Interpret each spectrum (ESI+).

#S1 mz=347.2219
163.0752 (16)(C10H11O2+)  177.0904 (10)(C11H13O2+)  189.0916 (11)(C12H13O2+)  203.1062 (6)(C13H15O2+)  205.1221 (100)(C13H17O2+)  206.1257 (12)  219.1375 (56)(C14H19O2+)  220.1416 (7)  231.1381 (72)(C15H19O2+)  232.1417 (11)  244.1465 (8)  245.1527 (13)(C16H21O2+)  259.1686 (14)(C17H23O2+ loss of C4H8O2)  301.2159 (23)(C20H29O2+ loss of CH2O2)
Identity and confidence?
[M+H]+ of C21H30O4; a weak lead is COc1c(C(C)C)cc2c(c1O)C1(C(=O)O)CCCC(C)(C)C1CC2 or something close to it. Class: Prenol lipids. It comes off at 7.4 min.
Ranked candidates for C21H30O4 [M+H]+: COc1c(C(C)C)cc2c(c1O)C1(C(=O)O)CCCC(C)(C)C1CC2: 0.21 | COc1c(O)c(C(C)C)cc2c1C1(C(=O)O)CCCC(C)(C)C1CC2: 0.15 | COC(=O)C12CCCC(C)(C)C1CCc1cc(C(C)C)c(O)c(O)c12: 0.13 | 12-Hydroxy-11-methoxy-8,11,13-abietatrien-20-oic acid, CCCc1cc2c(c(OC)c1O)C1(C(=O)O)CCCC(C)(C)C1CC2: 0.09 | CC(C)c1cc2c(c(O)c1O)C1(C(=O)O)CCCC(C)(C)C1(C)CC2: 0.04 | other: 0.38

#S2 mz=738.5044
120.9659 (46)  123.0421 (33)(C5H8NaO2+)  137.0560 (22)  164.0079 (100)(C2H8NNaO4P+)  184.0738 (43)  197.0777 (31)(C8H14NaO4+)  209.0799 (23)(C11H13O4+)  237.1088 (22)(C11H18NaO4+)  575.5063 (59)  576.5082 (21)  597.4846 (97)(C37H66NaO4+)  598.4899 (40)  695.4625 (49)(C37H69NaO8P+ loss of C2H5N)  738.5049 (64)(C39H74NNaO8P+ (precursor))
Which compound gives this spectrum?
Tentative composition C39H74NNaO8P+. Class: Glycerophospholipids. It comes off at 9.7 min.

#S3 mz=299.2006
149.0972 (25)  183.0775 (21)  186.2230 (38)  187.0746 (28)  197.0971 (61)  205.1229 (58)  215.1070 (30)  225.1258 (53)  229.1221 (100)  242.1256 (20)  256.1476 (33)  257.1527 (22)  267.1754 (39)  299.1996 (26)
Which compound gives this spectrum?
Ion formula C20H27O2+; adduct and structure open. This scan alone may not settle the call. It comes off at 7.1 min.

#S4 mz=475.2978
97.0635 (5)  123.0410 (9)  123.0804 (5)(C8H11O+)  137.0601 (5)  139.0750 (5)  181.0811 (6)  197.0781 (8)  209.0793 (6)  251.0465 (95)(C12H12O4P+)  252.0482 (20)  307.1090 (100)(C16H20O4P+)  308.1128 (12)  363.1718 (96)(C20H28O4P+)  364.1786 (18)(C20H29O4P+•)
Best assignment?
C28H44O4P+; most likely C28H43O4P as [M+H]+. No structure assigned. Class: Organic phosphoric acids and derivatives. It comes off at 8.3 min.
Ranked candidates for C28H43O4P [M+H]+: bis(2,4-ditert-butylphenyl) hydrogen phosphate, CC(C)(C)c1ccc(OP(=O)(O)Oc2ccc(C(C)(C)C)cc2C(C)(C)C)c(C(C)(C)C)c1: 0.30 | bis(2,6-ditert-butylphenyl) hydrogen phosphate, CC(C)(C)c1cccc(C(C)(C)C)c1OP(=O)(O)Oc1c(C(C)(C)C)cccc1C(C)(C)C: 0.07 | CC(C)(C)CC(C)(C)c1ccc(OP(=O)(O)Oc2ccc(C(C)(C)CC(C)(C)C)cc2)cc1: 0.04 | bis(3,5-ditert-butylphenyl) hydrogen phosphate, CC(C)(C)c1cc(OP(=O)(O)Oc2cc(C(C)(C)C)cc(C(C)(C)C)c2)cc(C(C)(C)C)c1: 0.03 | other: 0.56

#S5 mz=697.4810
81.0699 (6)(C6H9+)  95.0860 (8)(C7H11+)  109.1006 (9)(C8H13+)  121.1009 (5)(C9H13+)  123.1173 (7)(C9H15+)  137.1327 (5)(C10H17+)  155.0103 (5)(C3H8O5P+)  245.2258 (7)(C18H29+)  263.2370 (17)(C18H31O+)  337.2742 (16)(C21H37O3+)  575.5035 (7)(C37H67O4+)  599.5027 (100)(C39H67O4+ loss of H3PO4)  600.5064 (41)  601.5093 (8)
Annotation?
A weak lead: PA 36:4, C39H69O8P, [M+H]+. It comes off at 10.0 min.

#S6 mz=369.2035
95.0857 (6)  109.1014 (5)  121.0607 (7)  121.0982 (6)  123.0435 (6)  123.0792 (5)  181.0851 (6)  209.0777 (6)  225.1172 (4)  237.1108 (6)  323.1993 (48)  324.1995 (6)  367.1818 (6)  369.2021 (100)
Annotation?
Ion formula C21H30NaO4+; adduct and structure open. It comes off at 7.5 min.

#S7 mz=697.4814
95.0857 (8)(C7H11+)  107.0852 (6)(C8H11+)  109.1016 (7)(C8H13+)  123.1168 (6)(C9H15+)  197.0785 (6)  209.0783 (6)  245.2252 (7)(C18H29+)  263.2379 (15)  337.2742 (17)(C21H37O3+)  575.5040 (19)(C37H67O4+)  597.4865 (8)(C39H65O4+ loss of H5O4P)  599.5037 (100)(C39H67O4+ loss of H3PO4)  600.5080 (41)  601.5142 (13)
What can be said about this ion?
A weak lead: PA 36:4, C39H69O8P, [M+H]+. It comes off at 9.9 min.

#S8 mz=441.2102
121.0630 (29)(C6H10NaO+)  123.0413 (100)(C5H8NaO2+)  123.0799 (35)(C8H11O+)  137.0566 (31)(C6H10NaO2+)  179.0677 (30)(C8H12NaO3+)  181.0835 (31)(C8H14NaO3+)  183.0633 (23)(C7H12NaO4+)  193.0844 (40)  197.0792 (29)  209.0787 (37)(C9H14NaO4+)  237.1096 (50)(C11H18NaO4+)  251.1247 (24)(C12H20NaO4+)  267.1208 (31)(C12H20NaO5+)  439.2291 (27)
Which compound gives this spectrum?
C20H34NaO9+; most likely C20H34O9 as [M+Na]+. No structure assigned. This scan alone may not settle the call. It comes off at 10.1 min.

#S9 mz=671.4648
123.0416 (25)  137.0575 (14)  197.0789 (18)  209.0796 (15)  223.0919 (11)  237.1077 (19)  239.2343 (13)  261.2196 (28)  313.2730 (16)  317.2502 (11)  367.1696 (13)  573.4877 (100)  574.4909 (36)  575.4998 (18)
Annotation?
Ion formula C37H68O8P+; adduct and structure open. This scan alone may not settle the call. It comes off at 10.2 min.

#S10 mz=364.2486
163.0749 (11)(C10H11O2+)  177.0902 (7)(C11H13O2+)  189.0909 (7)(C12H13O2+)  205.1220 (100)(C13H17O2+)  206.1269 (11)  219.1377 (86)(C14H19O2+)  220.1419 (10)  227.1426 (11)  231.1376 (78)(C15H19O2+)  232.1392 (10)  245.1530 (15)(C16H21O2+)  259.1681 (9)(C17H23O2+)  301.2164 (84)(C20H29O2+ loss of CH5NO2)  302.2177 (10)
Best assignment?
[M+NH4]+ of C21H30O4; a weak lead is COc1c(C(C)C)cc2c(c1O)C1(C(=O)O)CCCC(C)(C)C1CC2 or something close to it. It comes off at 7.5 min.
Ranked candidates for C21H30O4 [M+NH4]+: COC(=O)C12CCCC(C)(C)C1CCc1cc(C(C)C)c(O)c(O)c12: 0.23 | COc1c(C(C)C)cc2c(c1O)C1(C(=O)O)CCCC(C)(C)C1CC2: 0.16 | COc1c(O)c(C(C)C)cc2c1C1(C(=O)O)CCCC(C)(C)C1CC2: 0.13 | 12-Hydroxy-11-methoxy-8,11,13-abietatrien-20-oic acid, CCCc1cc2c(c(OC)c1O)C1(C(=O)O)CCCC(C)(C)C1CC2: 0.10 | CC(C)c1cc2c(c(O)c1O)C1(C(=O)O)CCCC(C)(C)C1(C)CC2: 0.08 | other: 0.30

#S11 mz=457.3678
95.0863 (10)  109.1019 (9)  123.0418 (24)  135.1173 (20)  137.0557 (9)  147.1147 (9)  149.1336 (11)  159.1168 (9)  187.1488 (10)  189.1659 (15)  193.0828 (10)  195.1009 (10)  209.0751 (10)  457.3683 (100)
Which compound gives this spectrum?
Ion formula C30H49O3+; adduct and structure open. It comes off at 7.4 min.

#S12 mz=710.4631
205.1222 (9)(C13H17O2+)  219.1381 (10)(C14H19O2+)  231.1384 (2)  301.2165 (100)(C20H29O2+)  302.2198 (21)  303.2226 (2)  323.1986 (5)  347.2219 (5)(C21H31O4+)  369.2039 (64)
What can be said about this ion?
[2M+NH4]+ of C21H30O4; a weak lead is COc1c(C(C)C)cc2c(c1O)C1(C(=O)O)CCCC(C)(C)C1CC2 or something close to it. Class: Prenol lipids. Another ion of the same compound would help confirm this. It comes off at 7.4 min.

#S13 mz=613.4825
109.1003 (16)(C8H13+)  123.0420 (20)  123.1157 (12)(C9H15+)  135.1164 (14)(C10H15+)  161.1326 (12)(C12H17+)  209.0772 (14)  237.1100 (13)  259.2057 (20)(C18H27O+)  261.2206 (18)(C18H29O+)  311.1436 (15)  335.2592 (39)  337.2739 (20)(C21H37O3+)  595.4714 (17)(C39H63O4+ loss of H2O)  613.4823 (100)(C39H65O5+ (precursor))
Which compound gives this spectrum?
Tentative composition C39H65O5+. It comes off at 10.0 min.

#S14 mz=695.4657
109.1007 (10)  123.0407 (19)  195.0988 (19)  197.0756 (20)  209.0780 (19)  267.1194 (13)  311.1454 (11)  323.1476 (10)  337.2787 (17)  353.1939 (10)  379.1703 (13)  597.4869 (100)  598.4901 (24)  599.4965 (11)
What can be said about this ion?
Mass differences fit H3PO4 to 597.4869. Small ions: 109.1007 C8H13+. It comes off at 8.9 min.

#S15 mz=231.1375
128.0621 (47)(C10H8+•)  129.0696 (62)(C10H9+)  145.0655 (19)(C10H9O+ loss of C5H10O)  155.0854 (23)(C12H11+ loss of C3H8O2)  157.0641 (35)(C11H9O+ loss of C4H10O)  173.0597 (29)(C11H9O2+ loss of C4H10)  174.0673 (56)(C11H10O2+•)  175.0749 (26)(C11H11O2+ loss of C4H8)  187.0786 (15)  189.0895 (19)  201.0903 (100)(C13H13O2+ loss of C2H6)  215.1060 (19)(C14H15O2+ loss of CH4)  216.1142 (26)(C14H16O2+•)  231.1369 (36)(C15H19O2+ (precursor))
Best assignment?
C15H19O2+; most likely C15H18O2 as [M+H]+. No structure assigned. It comes off at 7.5 min.

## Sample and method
Source given for the study: food metagenome
Instrument: maXis
Material: food and beverage
Method: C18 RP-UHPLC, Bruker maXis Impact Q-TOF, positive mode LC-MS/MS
Extract: ethanol
Data set: Global Foodomics dataset 3500
Tags: food
Repository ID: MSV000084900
